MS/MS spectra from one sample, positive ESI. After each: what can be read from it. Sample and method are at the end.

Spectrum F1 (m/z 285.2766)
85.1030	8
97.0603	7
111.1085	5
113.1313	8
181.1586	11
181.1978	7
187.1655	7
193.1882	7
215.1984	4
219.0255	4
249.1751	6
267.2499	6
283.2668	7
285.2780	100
Best ion formula, uncertain: C18H37O2+. This scan alone may not settle the call. Retention time: 8.2 min.

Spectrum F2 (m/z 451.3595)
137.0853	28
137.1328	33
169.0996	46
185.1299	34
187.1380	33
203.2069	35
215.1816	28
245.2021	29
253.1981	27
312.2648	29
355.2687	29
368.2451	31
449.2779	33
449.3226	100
Best ion formula, uncertain: C31H47O2+. This scan alone may not settle the call. Much of the strong signal is not assigned to this ion. Retention time: 8.1 min.

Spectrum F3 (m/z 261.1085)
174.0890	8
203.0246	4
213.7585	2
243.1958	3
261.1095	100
Best ion formula, uncertain: C13H18NaO4+. This ion alone may not settle the call. Retention time: 8.1 min.

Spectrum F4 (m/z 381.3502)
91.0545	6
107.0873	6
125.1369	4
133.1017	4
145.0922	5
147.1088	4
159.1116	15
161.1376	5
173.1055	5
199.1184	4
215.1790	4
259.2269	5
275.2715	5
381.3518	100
Composition C28H45+; not identified further. This scan alone may not settle the call. Retention time: 8.1 min.

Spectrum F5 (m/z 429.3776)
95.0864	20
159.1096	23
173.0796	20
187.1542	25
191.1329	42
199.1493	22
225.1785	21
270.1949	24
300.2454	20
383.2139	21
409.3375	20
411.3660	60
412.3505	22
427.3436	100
Precursor loses NH3 to 412.3505, H2O to 411.3660. Small ions: 95.0864 C7H11+. No confident formula. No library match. Retention time: 8.3 min.

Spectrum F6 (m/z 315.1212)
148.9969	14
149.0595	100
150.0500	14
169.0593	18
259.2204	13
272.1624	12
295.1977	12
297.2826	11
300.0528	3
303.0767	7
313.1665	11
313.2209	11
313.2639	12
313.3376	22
Composition C18H19O5+; not identified further. This scan alone may not settle the call. Much of the strong signal is not assigned to this ion. Retention time: 8.1 min.

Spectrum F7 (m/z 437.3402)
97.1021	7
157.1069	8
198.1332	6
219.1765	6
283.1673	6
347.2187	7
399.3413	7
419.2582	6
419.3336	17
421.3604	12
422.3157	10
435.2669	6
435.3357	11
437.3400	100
Precursor loses H2O to 419.3336. Assigned ions: 419.3336 C30H43O+, 97.1021 C7H13+. Best ion formula, uncertain: C30H45O2+. Retention time: 8.1 min.

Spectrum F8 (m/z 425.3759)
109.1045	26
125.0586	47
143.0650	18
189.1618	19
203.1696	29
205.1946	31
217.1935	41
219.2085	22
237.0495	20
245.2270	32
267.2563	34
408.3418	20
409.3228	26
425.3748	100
Fragment formulas: 245.2270 C18H29+, 217.1935 C16H25+. Best ion formula, uncertain: C30H49O+. Much of the strong signal is not assigned to this ion. Retention time: 8.2 min.

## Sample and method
Source given for the study: environmental samples
Mass spectrometer: maXis
Run details: material: soil swab near human cadaver; method: reverse phase C18, positive ESI, maXis II; setting: semi-arid steppe facility; treatment: cadaver decomposition
Title: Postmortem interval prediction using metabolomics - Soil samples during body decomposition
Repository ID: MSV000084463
